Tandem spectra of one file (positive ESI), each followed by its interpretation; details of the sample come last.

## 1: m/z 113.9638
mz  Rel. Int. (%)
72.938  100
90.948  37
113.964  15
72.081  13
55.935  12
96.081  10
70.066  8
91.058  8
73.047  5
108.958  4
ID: Likely iron adduct ion: FeC2H4NO+. (p = 0.97). tR 0.0 min.

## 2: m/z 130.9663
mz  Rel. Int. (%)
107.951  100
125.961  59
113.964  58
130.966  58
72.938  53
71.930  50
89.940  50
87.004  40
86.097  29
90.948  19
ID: Likely iron adduct ion: FeC2H5NO2+. (p = 0.97). tR 0.1 min.

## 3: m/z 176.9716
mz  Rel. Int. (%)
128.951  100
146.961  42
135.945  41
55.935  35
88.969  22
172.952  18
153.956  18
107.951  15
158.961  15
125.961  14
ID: Reads as inorganic or metal-containing ion. (p = 0.80). tR 0.1 min.

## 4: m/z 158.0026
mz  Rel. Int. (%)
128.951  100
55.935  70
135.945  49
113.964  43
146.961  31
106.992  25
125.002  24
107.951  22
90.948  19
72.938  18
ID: Reads as inorganic or metal-containing ion. (p = 0.80). tR 0.1 min.

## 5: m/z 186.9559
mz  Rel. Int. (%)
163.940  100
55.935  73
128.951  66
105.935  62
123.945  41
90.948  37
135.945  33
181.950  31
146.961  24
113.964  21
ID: Reads as inorganic or metal-containing ion. (p = 0.80). tR 0.1 min.

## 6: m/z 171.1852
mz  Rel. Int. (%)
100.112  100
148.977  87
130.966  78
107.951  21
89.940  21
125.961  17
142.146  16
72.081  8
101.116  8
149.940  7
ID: The ion is C10H23N2+. A better scan would help confirm this. Much of the strong signal is not assigned to this ion. tR 0.1 min.

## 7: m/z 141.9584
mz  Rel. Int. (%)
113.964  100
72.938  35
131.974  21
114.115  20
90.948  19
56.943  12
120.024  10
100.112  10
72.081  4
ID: Reads as inorganic or metal-containing ion. (p = 0.80). tR 0.1 min.

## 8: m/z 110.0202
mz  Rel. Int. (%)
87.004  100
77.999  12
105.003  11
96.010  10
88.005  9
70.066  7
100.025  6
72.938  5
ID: Likely magnesium adduct ion: MgC2H4N3O+. A better scan would help confirm this. (p = 0.89). tR 0.1 min.

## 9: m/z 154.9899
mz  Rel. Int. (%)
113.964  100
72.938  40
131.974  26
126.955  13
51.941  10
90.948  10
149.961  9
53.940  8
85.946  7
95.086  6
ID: Reads as inorganic or metal-containing ion. (p = 0.80). tR 0.1 min.

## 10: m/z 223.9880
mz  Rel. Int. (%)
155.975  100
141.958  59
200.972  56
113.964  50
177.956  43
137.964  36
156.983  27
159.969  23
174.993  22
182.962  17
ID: Reads as inorganic or metal-containing ion. (p = 0.80). tR 0.2 min.

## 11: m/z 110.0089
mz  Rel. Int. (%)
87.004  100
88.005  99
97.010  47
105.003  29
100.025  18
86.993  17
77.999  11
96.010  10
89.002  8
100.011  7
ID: Likely magnesium adduct ion: MgC3H4NO2+. A better scan would help confirm this. (p = 0.94). tR 0.2 min.

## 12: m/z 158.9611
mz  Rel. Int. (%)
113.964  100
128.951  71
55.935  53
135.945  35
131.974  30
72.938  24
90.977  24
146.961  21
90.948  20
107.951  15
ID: Reads as inorganic or metal-containing ion. (p = 0.80). tR 0.2 min.

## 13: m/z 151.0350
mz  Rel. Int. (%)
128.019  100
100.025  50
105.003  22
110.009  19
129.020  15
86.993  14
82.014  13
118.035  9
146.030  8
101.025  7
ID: Likely magnesium adduct ion: MgC5H7N2O2+. (p = 0.79). tR 0.2 min.

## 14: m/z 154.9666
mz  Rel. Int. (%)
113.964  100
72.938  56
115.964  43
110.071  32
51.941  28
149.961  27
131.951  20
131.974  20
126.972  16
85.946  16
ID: Reads as inorganic or metal-containing ion. (p = 0.80). tR 0.2 min.

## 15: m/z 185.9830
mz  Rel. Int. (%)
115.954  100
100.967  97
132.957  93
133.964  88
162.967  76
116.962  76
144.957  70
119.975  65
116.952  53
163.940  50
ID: Reads as inorganic or metal-containing ion. (p = 0.80). tR 0.2 min.

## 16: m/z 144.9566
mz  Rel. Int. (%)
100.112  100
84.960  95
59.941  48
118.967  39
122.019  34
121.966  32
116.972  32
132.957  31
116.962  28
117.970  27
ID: Reads as inorganic or metal-containing ion. (p = 0.80). tR 0.2 min.

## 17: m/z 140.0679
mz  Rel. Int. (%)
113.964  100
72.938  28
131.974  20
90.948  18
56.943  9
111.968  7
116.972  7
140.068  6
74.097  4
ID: Reads as inorganic or metal-containing ion. (p = 0.80). tR 0.2 min.

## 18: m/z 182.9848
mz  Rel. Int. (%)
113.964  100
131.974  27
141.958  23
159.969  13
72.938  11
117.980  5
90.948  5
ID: Reads as inorganic or metal-containing ion. (p = 0.80). tR 0.2 min.

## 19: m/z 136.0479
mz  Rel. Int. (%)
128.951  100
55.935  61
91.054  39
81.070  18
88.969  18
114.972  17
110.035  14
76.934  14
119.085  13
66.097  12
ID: No annotation. tR 0.2 min.

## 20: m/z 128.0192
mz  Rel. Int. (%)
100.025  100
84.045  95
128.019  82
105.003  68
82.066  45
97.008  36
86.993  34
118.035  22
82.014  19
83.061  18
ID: Likely magnesium adduct ion: MgC3H6NO3+. (p = 0.79). tR 0.2 min.

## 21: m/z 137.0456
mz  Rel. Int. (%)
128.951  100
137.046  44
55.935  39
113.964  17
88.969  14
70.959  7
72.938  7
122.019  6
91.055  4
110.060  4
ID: Ion formula probably C5H5N4O+. A better scan would help confirm this. Much of the strong signal is not assigned to this ion. tR 0.3 min.

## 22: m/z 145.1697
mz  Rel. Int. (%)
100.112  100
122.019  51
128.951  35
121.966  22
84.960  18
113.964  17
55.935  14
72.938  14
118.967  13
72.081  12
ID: Likely formula C8H20N2 ([M+H]+, ion C8H21N2+). Much of the strong signal is not assigned to this ion. tR 0.3 min.

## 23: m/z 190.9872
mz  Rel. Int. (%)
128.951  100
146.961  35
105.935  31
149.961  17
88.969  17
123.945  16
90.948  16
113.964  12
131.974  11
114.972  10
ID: Reads as inorganic or metal-containing ion. (p = 0.80). tR 0.3 min.

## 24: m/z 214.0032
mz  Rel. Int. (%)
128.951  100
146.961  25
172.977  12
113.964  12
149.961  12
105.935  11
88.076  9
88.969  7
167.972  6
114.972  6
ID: Reads as inorganic or metal-containing ion. (p = 0.80). tR 0.3 min.

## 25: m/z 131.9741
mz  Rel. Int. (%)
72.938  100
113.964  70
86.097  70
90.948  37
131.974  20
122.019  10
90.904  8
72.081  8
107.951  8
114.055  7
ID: Likely iron adduct ion: FeC2H6NO2+. (p = 0.97). tR 0.3 min.

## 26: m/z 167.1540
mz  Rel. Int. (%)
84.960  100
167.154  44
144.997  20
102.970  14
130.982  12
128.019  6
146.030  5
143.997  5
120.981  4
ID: Ion formula probably C10H19N2+. This spectrum alone may not be enough to confirm it. Much of the strong signal is not assigned to this ion. tR 0.3 min.

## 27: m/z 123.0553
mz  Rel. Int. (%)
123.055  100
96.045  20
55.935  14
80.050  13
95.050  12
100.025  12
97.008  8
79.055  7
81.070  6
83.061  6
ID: Likely Nicotinamide, NC(=O)c1cccnc1 (C6H6N2O, [M+H]+). tR 0.3 min.

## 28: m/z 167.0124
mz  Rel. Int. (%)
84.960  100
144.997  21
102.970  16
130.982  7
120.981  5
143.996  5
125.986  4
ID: Reads as inorganic or metal-containing ion. (p = 0.80). tR 0.4 min.

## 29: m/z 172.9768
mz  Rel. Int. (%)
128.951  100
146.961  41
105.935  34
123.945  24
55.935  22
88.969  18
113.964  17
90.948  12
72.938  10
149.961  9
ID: Reads as inorganic or metal-containing ion. (p = 0.80). tR 0.4 min.

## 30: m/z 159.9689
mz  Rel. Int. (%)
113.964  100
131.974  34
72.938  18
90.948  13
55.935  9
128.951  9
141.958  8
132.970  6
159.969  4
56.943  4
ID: Reads as inorganic or metal-containing ion. (p = 0.80). tR 0.4 min.

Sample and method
Instrument: Q Exactive
Study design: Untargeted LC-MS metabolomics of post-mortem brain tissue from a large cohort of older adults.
Run type: blank
Title: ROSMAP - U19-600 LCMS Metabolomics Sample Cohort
Tags: brain
